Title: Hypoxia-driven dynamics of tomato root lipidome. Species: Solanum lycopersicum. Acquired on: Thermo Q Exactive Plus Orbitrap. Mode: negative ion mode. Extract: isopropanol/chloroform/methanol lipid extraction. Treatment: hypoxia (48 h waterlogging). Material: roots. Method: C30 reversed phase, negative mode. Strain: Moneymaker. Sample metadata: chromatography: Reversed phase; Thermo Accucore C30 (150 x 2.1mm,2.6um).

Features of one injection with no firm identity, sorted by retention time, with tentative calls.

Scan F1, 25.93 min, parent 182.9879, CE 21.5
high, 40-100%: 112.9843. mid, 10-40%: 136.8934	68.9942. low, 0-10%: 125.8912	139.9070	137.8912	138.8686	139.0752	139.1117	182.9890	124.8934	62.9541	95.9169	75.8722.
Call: Likely inorganic or metal-containing ion. The spectrum may be mixed.

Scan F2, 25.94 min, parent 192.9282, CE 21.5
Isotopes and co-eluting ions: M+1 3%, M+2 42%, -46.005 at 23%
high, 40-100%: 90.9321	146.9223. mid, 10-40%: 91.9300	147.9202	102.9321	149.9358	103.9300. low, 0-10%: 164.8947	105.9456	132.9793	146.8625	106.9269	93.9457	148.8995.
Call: Likely inorganic or metal-containing ion.

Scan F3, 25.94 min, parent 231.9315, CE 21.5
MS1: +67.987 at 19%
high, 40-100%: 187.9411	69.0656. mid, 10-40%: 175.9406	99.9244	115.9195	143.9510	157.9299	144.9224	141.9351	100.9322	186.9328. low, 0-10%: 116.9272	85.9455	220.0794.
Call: Likely inorganic or metal-containing ion.
